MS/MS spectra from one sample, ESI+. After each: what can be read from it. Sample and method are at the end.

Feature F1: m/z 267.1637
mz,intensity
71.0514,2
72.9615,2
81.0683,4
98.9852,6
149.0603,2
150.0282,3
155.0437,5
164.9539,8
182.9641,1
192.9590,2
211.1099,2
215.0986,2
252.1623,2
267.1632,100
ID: No confident match or formula. RT = 1.5 min

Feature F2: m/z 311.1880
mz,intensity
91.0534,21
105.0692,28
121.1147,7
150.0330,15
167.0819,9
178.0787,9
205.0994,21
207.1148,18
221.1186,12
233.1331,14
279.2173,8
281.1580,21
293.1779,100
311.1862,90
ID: Formula candidates: C16H28N2O2P+ 0.84. Top candidate: [M+H]+ of C16H27N2O2P. Neutral losses: H2O to 293.1779. Small ions: 105.0692 C8H9+, 91.0534 C7H7+. RT = 1.6 min

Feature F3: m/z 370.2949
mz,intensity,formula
57.0731,5,
71.0846,4,C5H11+
85.1000,4,
89.0592,5,
121.0646,23,C8H9O+
139.0813,5,
147.0809,7,C10H11O+
165.0889,22,
183.0989,4,
227.1269,100,C12H19O4+
240.2636,6,
353.2702,22,C21H37O4+ (NH3 lost)
353.3364,5,
370.2937,54,C21H40NO4+ (precursor)
ID: [M+NH4]+ of C21H36O4; a weak lead is CCCCCCC(C)(C)c1ccc(OCCOCCOCCO)cc1 or something close to it. RT = 1.6 min.
Ranked candidates for C21H36O4 [M+NH4]+: 0.43 CCCCCCC(C)(C)c1ccc(OCCOCCOCCO)cc1; 0.03 2-[2-[2-(4-nonylphenoxy)ethoxy]ethoxy]ethanol, CCCCCCCCCc1ccc(OCCOCCOCCO)cc1; 0.54 other

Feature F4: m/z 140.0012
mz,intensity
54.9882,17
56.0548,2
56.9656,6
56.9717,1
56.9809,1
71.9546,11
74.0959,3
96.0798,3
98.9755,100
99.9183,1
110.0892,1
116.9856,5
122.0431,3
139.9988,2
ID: Likely inorganic or metal-containing ion. RT = 1.5 min

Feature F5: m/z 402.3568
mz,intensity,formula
127.1099,1,
257.0039,2,
283.2630,93,C18H35O2+
303.2346,3,
319.1959,1,
320.1989,4,
321.2466,1,
325.2778,3,
338.2065,1,
341.1002,1,
342.0954,2,
367.2821,4,
384.3317,6,
402.3564,100,C23H48NO4+ (precursor)
ID: Tentative composition C23H48NO4+. A better scan would help confirm this. RT = 1.9 min

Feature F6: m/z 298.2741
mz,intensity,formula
79.0576,2,
93.0700,2,
95.0863,6,C7H11+
121.1036,2,
135.1159,3,
245.2265,2,
250.2524,6,C17H32N+ (CH4O2 lost)
256.9626,6,
256.9763,2,
262.2519,9,C18H32N+ (2 H2O lost)
263.2392,6,
274.9768,3,
280.2625,100,C18H34NO+ (H2O lost)
298.2731,28,C18H36NO2+ (precursor)
ID: A weak lead: SPB 18:2;O2, C18H35NO2, [M+H]+. RT = 1.4 min

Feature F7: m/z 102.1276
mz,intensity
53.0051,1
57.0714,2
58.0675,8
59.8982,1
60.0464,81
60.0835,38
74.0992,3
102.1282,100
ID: Tentative composition C6H16N+. RT = 1.4 min

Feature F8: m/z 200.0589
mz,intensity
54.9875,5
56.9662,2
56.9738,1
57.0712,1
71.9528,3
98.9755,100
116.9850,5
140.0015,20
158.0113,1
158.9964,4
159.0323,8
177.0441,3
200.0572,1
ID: Probably not a sample metabolite as such: calcium adduct ion, CaC7H14NO3+. RT = 1.4 min

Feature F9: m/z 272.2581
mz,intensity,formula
55.0578,3,
57.0749,6,
67.0555,3,
69.0740,4,
81.0705,3,
137.1395,4,
224.2345,9,
236.2355,24,C16H30N+ (2 H2O lost)
237.1865,3,
254.2073,10,
254.2470,100,C16H32NO+ (H2O lost)
255.1734,10,
255.2310,18,C16H31O2+ (NH3 lost)
272.2616,25,
ID: Likely formula C16H33NO2 ([M+H]+, ion C16H34NO2+). RT = 1.2 min

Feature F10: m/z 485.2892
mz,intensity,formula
91.0549,5,C7H7+ benzyl/tropylium
133.1008,90,C10H13+
147.0796,1,
149.0942,3,
153.0923,2,
171.1046,2,
189.1117,2,
327.2167,1,
337.2041,1,
403.2097,2,
403.2918,1,
425.1637,2,
433.7525,2,
485.2900,100,C29H41O6+ (precursor)
ID: Likely CCCc1ccc(C2OC(C(O)CO)C3OC(c4ccc(CCC)cc4)OC(CCC)C3O2)cc1 (C29H40O6, [M+H]+). Class: Benzene and substituted derivatives. RT = 2.0 min.
Ranked candidates for C29H40O6 [M+H]+: 0.72 CCCc1ccc(C2OC(C(O)CO)C3OC(c4ccc(CCC)cc4)OC(CCC)C3O2)cc1; 0.28 other

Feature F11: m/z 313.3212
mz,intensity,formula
60.0462,1,
91.0548,20,C7H7+
107.0492,1,
121.0300,1,
135.0803,2,
142.1586,11,C9H20N+
149.0225,24,
149.0581,1,
163.0754,1,
172.1683,17,C10H22NO+
191.1062,5,
205.0848,6,
281.2116,2,
313.3207,100,C19H41N2O+ (precursor)
ID: Likely formula C19H40N2O ([M+H]+, ion C19H41N2O+). Class: Carboxylic acids and derivatives. RT = 1.2 min

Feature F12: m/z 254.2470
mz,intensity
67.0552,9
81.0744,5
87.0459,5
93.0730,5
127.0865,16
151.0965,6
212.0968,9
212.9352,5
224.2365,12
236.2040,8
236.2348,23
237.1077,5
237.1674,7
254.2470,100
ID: Tentative composition C16H32NO+. RT = 1.2 min

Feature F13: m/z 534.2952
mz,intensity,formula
86.0958,1,C5H12N+
104.1062,6,C5H14NO+
184.0690,2,
298.3462,1,C20H44N+
419.1801,1,
431.2809,1,
432.1841,1,
452.1781,2,
475.2219,20,C21H41KO7P+ (C3H9N lost)
516.2146,1,
516.3422,1,
532.5690,1,
532.6097,1,
534.2951,100,C24H50KNO7P+ (precursor)
ID: Likely formula C24H50NO7P ([M+K]+, ion C24H50KNO7P+). Class: Glycerophospholipids. RT = 1.7 min

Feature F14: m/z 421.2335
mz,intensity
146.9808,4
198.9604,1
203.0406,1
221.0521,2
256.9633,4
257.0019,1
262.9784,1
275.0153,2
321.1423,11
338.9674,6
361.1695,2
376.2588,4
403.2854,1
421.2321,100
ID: Likely Tri(butoxyethyl)phosphate, CCCCOCCOP(=O)(OCCOCCCC)OCCOCCCC or a close isomer (C18H39O7P, [M+Na]+). RT = 1.2 min

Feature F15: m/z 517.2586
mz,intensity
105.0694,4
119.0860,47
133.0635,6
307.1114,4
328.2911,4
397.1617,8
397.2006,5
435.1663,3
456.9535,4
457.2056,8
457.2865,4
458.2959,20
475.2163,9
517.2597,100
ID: Small ions: 119.0860 C9H11+, 105.0694 C8H9+. RT = 1.9 min

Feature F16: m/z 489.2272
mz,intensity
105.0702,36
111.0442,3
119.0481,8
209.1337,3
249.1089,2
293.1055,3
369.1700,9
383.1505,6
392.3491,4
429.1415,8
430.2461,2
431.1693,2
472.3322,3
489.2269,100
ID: Small ions: 111.0442 C6H7O2+, 105.0702 C8H9+. RT = 1.5 min

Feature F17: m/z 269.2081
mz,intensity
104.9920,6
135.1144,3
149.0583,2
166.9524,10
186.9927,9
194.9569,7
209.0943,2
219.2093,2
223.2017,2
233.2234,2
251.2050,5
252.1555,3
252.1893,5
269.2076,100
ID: Neutral losses: CH2O2 to 223.2017. RT = 1.3 min

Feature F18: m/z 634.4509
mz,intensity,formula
88.1113,1,
133.0858,3,C6H13O3+
165.0900,1,C10H13O2+
177.1119,3,C8H17O4+
184.0714,1,
209.1140,1,
279.1577,1,C16H23O4+
291.2308,7,C19H31O2+
335.2597,2,C24H33N+•
491.2823,3,C24H43O10+
493.3514,1,
617.4251,18,C33H61O10+ (NH3 lost)
632.4182,2,
634.4511,100,C33H64NO10+ (precursor)
ID: [M+NH4]+ of C33H60O10; best candidate, uncertain: Nonoxynol-9, CCCCCCCCCc1ccc(OCCOCCOCCOCCOCCOCCOCCOCCOCCO)cc1. Class: Phenol ethers. RT = 1.4 min.
Ranked candidates for C33H60O10 [M+NH4]+: 0.63 Nonoxynol-9, CCCCCCCCCc1ccc(OCCOCCOCCOCCOCCOCCOCCOCCOCCO)cc1; 0.07 CCC(C)CCC(CC)c1ccc(OCCOCCOCCOCCOCCOCCOCCOCCOCCO)cc1; 0.06 CCC(C)CC(C)(CC)c1ccc(OCCOCCOCCOCCOCCOCCOCCOCCOCCO)cc1; 0.04 CCCCCCC(C)(C)c1ccc(OCCOCCOCCOCCOCCOCCOCCOCCOCCO)cc1; 0.20 other

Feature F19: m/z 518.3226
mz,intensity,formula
86.0959,1,
104.1063,1,
146.9806,8,C2H5NaO4P+
313.2723,12,C19H37O3+
381.3018,1,
459.2478,40,C21H41NaO7P+ (C3H9N lost)
516.6588,1,
518.3210,100,C24H50NNaO7P+ (precursor)
ID: A weak lead: LPC 16:0, C24H50NO7P, [M+Na]+. RT = 1.5 min

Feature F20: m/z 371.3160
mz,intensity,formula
59.0634,21,
101.0597,13,C5H9O2+
111.0440,32,C6H7O2+
129.0543,100,C6H9O3+
147.0649,28,C6H11O4+
147.1170,10,C11H15+
241.1825,22,
251.1869,26,
259.1904,22,C14H27O4+
269.1918,15,
311.1507,17,
311.2173,10,
336.2962,11,
371.3153,67,C22H43O4+ (precursor)
ID: The ion is C22H43O4+. A better scan would help confirm this. RT = 1.5 min

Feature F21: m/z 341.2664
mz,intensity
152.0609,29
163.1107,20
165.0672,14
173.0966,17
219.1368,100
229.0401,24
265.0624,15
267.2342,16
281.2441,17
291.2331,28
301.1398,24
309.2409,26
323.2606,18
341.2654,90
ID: Tentative composition C20H37O4+. The call may need more than this one scan. RT = 1.6 min

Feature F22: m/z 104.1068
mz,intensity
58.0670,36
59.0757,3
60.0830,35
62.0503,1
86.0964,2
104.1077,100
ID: The ion is C5H14NO+. A better scan would help confirm this. RT = 1.6 min

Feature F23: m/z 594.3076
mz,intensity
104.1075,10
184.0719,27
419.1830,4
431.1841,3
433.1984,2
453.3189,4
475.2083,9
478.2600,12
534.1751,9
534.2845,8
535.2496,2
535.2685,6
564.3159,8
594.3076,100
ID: Neutral losses: C2H4O2 to 534.2845. Small ions: 104.1075 C5H14NO+. RT = 1.7 min

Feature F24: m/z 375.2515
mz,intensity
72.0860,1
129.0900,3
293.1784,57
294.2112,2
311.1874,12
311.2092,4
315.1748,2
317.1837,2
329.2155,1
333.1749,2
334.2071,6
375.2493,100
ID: The ion is C21H36NaO4+. Another ion of the same compound would help confirm this. RT = 1.6 min

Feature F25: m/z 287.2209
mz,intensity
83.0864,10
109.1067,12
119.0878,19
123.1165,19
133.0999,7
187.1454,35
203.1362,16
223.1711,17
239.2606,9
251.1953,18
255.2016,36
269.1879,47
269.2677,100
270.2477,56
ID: Tentative composition C16H31O4+. A better scan would help confirm this. RT = 1.6 min

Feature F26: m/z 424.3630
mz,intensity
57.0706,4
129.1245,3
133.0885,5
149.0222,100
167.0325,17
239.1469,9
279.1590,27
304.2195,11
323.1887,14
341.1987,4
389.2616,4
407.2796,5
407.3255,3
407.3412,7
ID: The ion is C22H50NO6+. A better scan would help confirm this. RT = 1.9 min

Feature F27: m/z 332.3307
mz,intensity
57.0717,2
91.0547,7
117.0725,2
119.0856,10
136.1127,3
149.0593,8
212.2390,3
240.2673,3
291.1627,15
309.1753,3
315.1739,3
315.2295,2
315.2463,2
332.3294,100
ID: The ion is C23H42N+. A better scan would help confirm this. RT = 1.4 min

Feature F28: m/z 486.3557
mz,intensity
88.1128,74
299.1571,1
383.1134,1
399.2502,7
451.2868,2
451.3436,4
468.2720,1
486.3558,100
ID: Formula candidates: C30H48NO4+ 0.19. Small ions: 88.1128 C5H14N+. RT = 1.2 min

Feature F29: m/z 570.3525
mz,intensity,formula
104.1064,4,C5H14NO+
133.0846,3,
146.9805,4,C2H5NaO4P+
177.1120,3,
365.3047,5,C23H41O3+
371.2252,8,
467.2527,2,
511.2792,44,C25H45NaO7P+ (C3H9N lost)
511.3546,2,C27H53NaO5P+ (CHNO2 lost)
512.3572,8,
540.3194,17,
540.8185,6,
553.4304,9,
570.3509,100,C28H54NNaO7P+ (precursor)
ID: Tentative composition C28H54NNaO7P+. Class: Glycerophospholipids. RT = 2.0 min

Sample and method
Organism or sample type: Homo sapiens
This injection: genotype: empty vector; medium: delipidated serum DMEM; material: cells; treatment: oleic acid; method: QTOF positive mode; time: 24 h; dose: 200 uM; strain: Huh7 Lok cell line
Project: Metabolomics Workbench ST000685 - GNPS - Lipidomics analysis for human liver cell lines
Tags: Metabolomics Workbench, ST000685, MS analysis
Repository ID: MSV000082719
